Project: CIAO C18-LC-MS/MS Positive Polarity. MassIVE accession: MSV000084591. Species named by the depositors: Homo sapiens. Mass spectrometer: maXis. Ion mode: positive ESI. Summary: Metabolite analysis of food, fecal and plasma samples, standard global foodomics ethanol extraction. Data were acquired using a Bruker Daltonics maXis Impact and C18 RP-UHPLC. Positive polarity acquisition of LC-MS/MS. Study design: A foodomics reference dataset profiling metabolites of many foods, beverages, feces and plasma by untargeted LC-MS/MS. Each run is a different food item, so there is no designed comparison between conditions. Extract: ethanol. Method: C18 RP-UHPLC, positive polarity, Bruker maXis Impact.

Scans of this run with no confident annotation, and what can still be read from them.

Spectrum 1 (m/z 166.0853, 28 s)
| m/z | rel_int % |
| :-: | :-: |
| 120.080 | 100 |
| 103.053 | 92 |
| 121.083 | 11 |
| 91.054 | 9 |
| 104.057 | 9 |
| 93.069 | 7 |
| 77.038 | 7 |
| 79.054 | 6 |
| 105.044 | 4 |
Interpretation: C9H12NO2+; most likely C9H11NO2 as [M+H]+. No structure assigned.
Chance of each structure for C9H11NO2 [M+H]+: Phenylalanine, NC(Cc1ccccc1)C(=O)O: 0.30 | something else: 0.70
Peak formulas, by exact mass: 77.038 C6H5+ (C3H7NO2 lost) | 79.054 C6H7+ (C3H5NO2 lost) | 91.054 C7H7+ (C2H5NO2 lost) | 93.069 C7H9+ (C2H3NO2 lost) | 103.053 C8H7+ (CH5NO2 lost) | 120.080 C8H10N+ (CH2O2 lost)

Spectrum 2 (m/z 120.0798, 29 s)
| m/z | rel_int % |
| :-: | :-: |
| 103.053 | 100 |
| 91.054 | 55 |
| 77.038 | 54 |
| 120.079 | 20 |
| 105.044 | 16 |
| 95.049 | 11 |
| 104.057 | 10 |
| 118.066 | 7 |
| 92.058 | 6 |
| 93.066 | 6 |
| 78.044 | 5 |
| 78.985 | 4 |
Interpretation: Ion formula probably C8H10N+. A better scan would help confirm this.
Peak formulas, by exact mass: 77.038 C6H5+ (C2H5N lost) | 91.054 C7H7+ (CH3N lost) | 103.053 C8H7+ (NH3 lost) | 120.079 precursor

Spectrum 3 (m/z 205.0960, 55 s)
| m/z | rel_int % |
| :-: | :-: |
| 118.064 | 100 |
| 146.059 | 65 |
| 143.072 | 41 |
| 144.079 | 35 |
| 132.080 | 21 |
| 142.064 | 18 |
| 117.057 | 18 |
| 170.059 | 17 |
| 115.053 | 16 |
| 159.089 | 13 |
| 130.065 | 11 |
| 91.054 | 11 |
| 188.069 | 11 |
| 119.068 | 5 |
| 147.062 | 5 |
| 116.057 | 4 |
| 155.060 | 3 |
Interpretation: [M+H]+ of C11H12N2O2, probably Tryptophan, NC(Cc1c[nH]c2ccccc12)C(=O)O. Class: Indoles and derivatives.
Chance of each structure for C11H12N2O2 [M+H]+: Tryptophan, NC(Cc1c[nH]c2ccccc12)C(=O)O: 0.72 | something else: 0.28
Peak formulas, by exact mass: 91.054 C7H7+ | 115.053 C9H7+ (C2H6N2O2 lost) | 118.064 C8H8N+ from *c1c[nH]c2ccccc12 | 130.065 C9H8N+ indolylmethyl (quinolinium) | 132.080 C9H10N+ from *Cc1c[nH]c2ccccc12 | 142.064 C10H8N+ (CH5NO2 lost) | 144.079 C10H10N+ (CH3NO2 lost) | 146.059 C9H8NO+ (C2H5NO lost) | 159.089 C10H11N2+ tryptophan immonium | 170.059 C11H8NO+ (H2O + NH3 lost) | 188.069 C11H10NO2+ (NH3 lost)

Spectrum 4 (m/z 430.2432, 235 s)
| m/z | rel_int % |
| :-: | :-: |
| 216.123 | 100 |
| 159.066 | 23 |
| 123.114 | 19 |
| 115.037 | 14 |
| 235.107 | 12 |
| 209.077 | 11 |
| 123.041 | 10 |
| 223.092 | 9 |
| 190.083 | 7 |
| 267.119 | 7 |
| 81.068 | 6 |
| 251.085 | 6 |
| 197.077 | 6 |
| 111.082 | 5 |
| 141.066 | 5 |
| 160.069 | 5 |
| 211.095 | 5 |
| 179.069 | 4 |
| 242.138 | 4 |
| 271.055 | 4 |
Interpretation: [M+H]+ of C21H35NO8, probably COC(=O)CCC(=O)OCCN1C(C)(C)CC(OC(=O)CCC(=O)OC)CC1(C)C.
Chance of each structure for C21H35NO8 [M+H]+: COC(=O)CCC(=O)OCCN1C(C)(C)CC(OC(=O)CCC(=O)OC)CC1(C)C: 0.73 | something else: 0.27
Peak formulas, by exact mass: 81.068 C6H9+ | 111.082 C7H11O+ | 115.037 C5H7O3+ from *C(=O)CCC(=O)OC | 159.066 C7H11O4+ from *CCOC(=O)CCC(=O)OC | 211.095 C11H15O4+ | 216.123 C10H18NO4+ | 242.138 C12H20NO4+

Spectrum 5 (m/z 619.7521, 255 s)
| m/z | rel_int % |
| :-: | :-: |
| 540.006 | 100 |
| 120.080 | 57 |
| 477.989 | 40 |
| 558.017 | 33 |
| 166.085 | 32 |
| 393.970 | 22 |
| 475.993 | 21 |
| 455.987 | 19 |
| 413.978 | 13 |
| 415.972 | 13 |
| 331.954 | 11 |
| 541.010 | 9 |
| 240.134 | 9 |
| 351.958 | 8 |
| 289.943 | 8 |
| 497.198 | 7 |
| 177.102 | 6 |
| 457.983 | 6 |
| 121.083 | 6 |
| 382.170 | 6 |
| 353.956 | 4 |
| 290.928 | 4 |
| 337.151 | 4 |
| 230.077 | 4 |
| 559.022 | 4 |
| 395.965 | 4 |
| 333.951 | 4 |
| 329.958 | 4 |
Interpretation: Reads as inorganic or metal-containing ion.

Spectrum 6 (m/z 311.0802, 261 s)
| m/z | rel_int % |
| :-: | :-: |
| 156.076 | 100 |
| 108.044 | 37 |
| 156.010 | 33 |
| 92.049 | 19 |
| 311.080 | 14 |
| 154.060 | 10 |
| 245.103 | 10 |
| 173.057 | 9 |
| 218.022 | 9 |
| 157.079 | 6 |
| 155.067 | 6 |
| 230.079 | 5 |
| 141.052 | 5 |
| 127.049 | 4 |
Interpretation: [M+H]+ of C12H14N4O4S, probably Sulfadimethoxine, COc1cc(NS(=O)(=O)c2ccc(N)cc2)nc(OC)n1. Class: Benzene and substituted derivatives.
Chance of each structure for C12H14N4O4S [M+H]+: Sulfadimethoxine, COc1cc(NS(=O)(=O)c2ccc(N)cc2)nc(OC)n1: 0.79 | sulphamoprine, COc1cc(OC)nc(NS(=O)(=O)c2ccc(N)cc2)n1: 0.09 | Sulfadoxine, COc1ncnc(NS(=O)(=O)c2ccc(N)cc2)c1OC: 0.05 | something else: 0.07
Peak formulas, by exact mass: 92.049 C6H6N+ from *c1ccc(N)cc1 | 108.044 C6H6NO+ | 154.060 C6H8N3O2+ from *Nc1cc(OC)nc(OC)n1 | 156.010 C6H6NO2S+ from *S(=O)(=O)c1ccc(N)cc1 | 156.076 C6H10N3O2+ from *Nc1cc(OC)nc(OC)n1 | 218.022 C6H8N3O4S+ from *S(=O)(=O)Nc1cc(OC)nc(OC)n1 | 245.103 C12H13N4O2+ (H2O2S lost) | 311.080 precursor

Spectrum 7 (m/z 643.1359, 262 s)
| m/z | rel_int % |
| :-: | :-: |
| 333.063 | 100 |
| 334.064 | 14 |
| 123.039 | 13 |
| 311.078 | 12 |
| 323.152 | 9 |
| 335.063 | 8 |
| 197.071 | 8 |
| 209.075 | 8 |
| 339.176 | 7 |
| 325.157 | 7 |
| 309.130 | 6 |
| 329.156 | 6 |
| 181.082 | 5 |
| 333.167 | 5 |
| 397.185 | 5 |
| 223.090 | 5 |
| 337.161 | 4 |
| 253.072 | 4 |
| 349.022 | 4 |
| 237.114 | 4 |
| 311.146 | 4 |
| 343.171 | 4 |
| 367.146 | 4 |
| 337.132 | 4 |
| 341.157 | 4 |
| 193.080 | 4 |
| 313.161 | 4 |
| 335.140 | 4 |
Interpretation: Ion formula probably C24H28N8NaO8S2+. A better scan would help confirm this.

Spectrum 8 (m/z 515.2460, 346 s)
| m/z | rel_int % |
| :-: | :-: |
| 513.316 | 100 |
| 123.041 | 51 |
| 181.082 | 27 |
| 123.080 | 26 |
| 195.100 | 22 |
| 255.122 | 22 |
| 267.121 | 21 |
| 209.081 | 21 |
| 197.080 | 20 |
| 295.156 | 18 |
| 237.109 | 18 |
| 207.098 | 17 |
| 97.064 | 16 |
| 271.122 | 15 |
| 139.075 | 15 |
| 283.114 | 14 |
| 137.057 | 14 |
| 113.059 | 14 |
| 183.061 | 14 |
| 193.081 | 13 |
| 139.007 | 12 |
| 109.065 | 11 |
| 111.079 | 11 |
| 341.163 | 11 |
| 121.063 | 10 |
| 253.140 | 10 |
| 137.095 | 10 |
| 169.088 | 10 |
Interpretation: Ion formula probably C21H35N6O9+. The call may need more than this one scan.
Peak formulas, by exact mass: 97.064 C6H9O+ | 109.065 C7H9O+ | 113.059 C6H9O2+ | 137.095 C9H13O+ | 139.075 C8H11O2+

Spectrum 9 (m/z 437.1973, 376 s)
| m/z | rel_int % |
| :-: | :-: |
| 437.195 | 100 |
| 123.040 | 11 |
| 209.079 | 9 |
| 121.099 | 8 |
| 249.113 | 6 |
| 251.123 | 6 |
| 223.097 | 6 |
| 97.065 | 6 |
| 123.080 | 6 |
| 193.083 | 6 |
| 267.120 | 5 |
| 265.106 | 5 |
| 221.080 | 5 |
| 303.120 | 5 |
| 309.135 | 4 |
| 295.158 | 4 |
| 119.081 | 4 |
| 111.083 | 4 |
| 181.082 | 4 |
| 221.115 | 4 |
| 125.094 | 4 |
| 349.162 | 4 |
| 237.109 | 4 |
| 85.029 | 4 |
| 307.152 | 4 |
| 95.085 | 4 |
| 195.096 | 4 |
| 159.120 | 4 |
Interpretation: Ion formula probably C24H30NaO6+. A better scan would help confirm this.
Peak formulas, by exact mass: 85.029 C4H5O2+ | 95.085 C7H11+ | 97.065 C6H9O+ | 221.080 C12H13O4+ | 249.113 C14H17O4+ | 251.123 C12H20NaO4+ | 309.135 C16H21O6+ | 437.195 precursor

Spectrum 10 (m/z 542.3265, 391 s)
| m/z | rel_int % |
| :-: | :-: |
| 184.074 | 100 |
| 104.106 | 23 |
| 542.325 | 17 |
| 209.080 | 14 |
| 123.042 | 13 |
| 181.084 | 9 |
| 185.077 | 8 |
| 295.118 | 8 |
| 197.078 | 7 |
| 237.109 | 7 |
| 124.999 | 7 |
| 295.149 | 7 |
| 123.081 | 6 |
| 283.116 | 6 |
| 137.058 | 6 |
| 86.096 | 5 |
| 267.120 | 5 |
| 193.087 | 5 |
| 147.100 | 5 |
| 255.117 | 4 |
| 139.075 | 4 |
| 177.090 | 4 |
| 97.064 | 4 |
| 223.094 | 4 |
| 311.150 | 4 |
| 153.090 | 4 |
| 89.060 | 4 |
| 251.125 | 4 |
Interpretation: C28H49NO7P+; most likely C28H48NO7P as [M+H]+. No structure assigned. Class: Glycerophospholipids.
Peak formulas, by exact mass: 86.096 C5H12N+ | 97.064 C6H9O+ | 104.106 C5H14NO+ | 124.999 C2H6O4P+ | 139.075 C8H11O2+ | 147.100 C7H15O3+ | 177.090 C11H13O2+ | 542.325 precursor

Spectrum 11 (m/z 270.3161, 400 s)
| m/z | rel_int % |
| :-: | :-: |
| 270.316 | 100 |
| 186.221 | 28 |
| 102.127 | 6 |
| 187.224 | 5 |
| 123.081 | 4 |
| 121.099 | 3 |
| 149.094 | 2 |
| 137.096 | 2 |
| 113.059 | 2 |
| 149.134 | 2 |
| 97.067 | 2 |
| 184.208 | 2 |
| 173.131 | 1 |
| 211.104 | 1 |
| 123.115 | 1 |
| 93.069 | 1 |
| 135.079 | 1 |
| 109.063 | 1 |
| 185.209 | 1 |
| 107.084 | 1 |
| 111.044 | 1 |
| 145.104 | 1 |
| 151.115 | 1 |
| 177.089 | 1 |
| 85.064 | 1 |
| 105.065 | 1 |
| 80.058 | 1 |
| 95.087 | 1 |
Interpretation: Ion formula probably C18H40N+. A better scan would help confirm this.
Peak formulas, by exact mass: 102.127 C6H16N+ | 186.221 C12H28N+ (C6H12 lost) | 270.316 precursor

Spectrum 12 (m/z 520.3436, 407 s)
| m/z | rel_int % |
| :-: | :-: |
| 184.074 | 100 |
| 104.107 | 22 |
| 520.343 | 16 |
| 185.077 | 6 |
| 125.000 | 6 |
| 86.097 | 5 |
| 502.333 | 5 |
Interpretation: C26H51NO7P+; most likely C26H50NO7P as [M+H]+. No structure assigned. Class: Glycerophospholipids.
Peak formulas, by exact mass: 86.097 C5H12N+ | 104.107 C5H14NO+ | 125.000 C2H6O4P+ | 520.343 precursor

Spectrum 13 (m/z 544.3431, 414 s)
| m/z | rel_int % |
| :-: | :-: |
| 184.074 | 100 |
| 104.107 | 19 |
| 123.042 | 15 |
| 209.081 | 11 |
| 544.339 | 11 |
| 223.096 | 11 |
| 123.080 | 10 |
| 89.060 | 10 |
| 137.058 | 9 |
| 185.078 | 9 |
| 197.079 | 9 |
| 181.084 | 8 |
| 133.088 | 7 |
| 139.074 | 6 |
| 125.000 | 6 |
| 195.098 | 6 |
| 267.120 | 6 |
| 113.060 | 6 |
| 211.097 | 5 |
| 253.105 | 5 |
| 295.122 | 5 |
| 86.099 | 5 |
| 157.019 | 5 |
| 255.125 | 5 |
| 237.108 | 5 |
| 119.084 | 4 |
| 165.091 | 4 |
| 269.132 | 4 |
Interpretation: A weak lead: LPC 20:4, C28H50NO7P, [M+H]+.
Peak formulas, by exact mass: 104.107 C5H14NO+ | 113.060 C6H9O2+ | 119.084 C9H11+ | 125.000 C2H6O4P+ | 139.074 C8H11O2+ | 165.091 C10H13O2+ | 211.097 C11H15O4+ | 269.132 C21H17+ | 544.339 precursor

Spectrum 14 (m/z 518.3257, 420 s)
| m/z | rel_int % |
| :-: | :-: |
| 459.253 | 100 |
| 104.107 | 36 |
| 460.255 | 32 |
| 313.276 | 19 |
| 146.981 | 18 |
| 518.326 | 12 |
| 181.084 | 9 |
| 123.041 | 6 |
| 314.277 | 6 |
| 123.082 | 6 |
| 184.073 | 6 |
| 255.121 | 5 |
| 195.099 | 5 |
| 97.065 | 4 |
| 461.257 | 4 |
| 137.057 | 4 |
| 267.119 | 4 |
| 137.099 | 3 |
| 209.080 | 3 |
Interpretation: The ion is C24H50NNaO7P+.

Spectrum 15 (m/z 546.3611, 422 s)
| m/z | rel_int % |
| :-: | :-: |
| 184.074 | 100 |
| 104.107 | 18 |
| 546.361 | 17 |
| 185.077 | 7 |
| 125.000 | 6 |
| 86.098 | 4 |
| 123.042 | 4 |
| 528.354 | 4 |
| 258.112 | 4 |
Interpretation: A weak lead: LPC 20:3, C28H52NO7P, [M+H]+.
Peak formulas, by exact mass: 86.098 C5H12N+ | 104.107 C5H14NO+ | 125.000 C2H6O4P+

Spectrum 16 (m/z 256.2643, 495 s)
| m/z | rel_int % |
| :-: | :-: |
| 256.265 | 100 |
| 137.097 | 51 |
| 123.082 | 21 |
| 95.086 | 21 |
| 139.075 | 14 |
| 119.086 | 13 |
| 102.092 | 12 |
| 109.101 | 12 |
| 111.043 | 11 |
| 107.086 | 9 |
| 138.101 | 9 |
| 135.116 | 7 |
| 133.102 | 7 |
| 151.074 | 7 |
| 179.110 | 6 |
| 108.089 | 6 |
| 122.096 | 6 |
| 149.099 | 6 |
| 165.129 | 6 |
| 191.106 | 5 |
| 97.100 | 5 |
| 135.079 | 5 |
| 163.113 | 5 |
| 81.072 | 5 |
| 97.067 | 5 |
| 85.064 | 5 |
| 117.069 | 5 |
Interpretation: The ion is C16H34NO+.

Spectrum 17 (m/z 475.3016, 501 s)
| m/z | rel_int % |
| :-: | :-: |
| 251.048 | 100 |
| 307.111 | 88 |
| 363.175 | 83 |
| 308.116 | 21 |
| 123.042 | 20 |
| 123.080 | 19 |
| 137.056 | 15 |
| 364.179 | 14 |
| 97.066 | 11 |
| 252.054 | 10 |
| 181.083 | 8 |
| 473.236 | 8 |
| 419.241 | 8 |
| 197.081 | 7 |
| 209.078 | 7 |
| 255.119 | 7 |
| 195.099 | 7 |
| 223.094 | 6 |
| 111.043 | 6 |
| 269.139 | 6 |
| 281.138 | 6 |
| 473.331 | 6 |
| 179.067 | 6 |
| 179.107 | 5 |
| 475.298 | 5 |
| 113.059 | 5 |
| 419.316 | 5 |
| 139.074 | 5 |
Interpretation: Ion formula probably C28H44O4P+.

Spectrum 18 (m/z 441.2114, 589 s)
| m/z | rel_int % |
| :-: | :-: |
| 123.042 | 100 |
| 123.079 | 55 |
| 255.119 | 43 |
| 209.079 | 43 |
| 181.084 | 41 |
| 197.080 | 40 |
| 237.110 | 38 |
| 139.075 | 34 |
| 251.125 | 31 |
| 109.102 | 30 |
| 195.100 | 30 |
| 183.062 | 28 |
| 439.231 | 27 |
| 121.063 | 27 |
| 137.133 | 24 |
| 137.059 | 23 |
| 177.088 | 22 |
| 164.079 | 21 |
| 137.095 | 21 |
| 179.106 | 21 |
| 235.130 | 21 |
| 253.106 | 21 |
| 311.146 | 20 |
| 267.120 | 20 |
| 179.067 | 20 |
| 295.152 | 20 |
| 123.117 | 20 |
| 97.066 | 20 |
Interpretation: Ion formula probably C20H34NaO9+. A better scan would help confirm this.
Peak formulas, by exact mass: 109.102 C8H13+ | 123.117 C9H15+ | 137.095 C9H13O+ | 137.133 C10H17+ | 139.075 C8H11O2+ | 179.106 C11H15O2+

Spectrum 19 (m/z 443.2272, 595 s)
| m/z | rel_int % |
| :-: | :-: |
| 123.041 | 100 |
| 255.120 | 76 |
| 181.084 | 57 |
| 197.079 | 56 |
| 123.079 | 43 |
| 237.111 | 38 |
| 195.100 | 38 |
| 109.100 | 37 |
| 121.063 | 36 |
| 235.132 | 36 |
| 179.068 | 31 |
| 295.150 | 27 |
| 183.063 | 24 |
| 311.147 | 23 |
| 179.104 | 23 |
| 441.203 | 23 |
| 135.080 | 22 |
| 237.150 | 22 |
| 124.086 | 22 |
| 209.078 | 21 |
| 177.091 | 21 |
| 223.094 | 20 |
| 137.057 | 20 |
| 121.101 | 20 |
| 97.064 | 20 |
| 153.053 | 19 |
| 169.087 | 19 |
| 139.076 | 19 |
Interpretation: Ion formula probably C20H36NaO9+. A better scan would help confirm this.
Peak formulas, by exact mass: 97.064 C6H9O+ | 109.100 C8H13+ | 121.101 C9H13+ | 135.080 C9H11O+ | 139.076 C8H11O2+ | 177.091 C11H13O2+ | 237.150 C14H21O3+ | 311.147 C14H24NaO6+
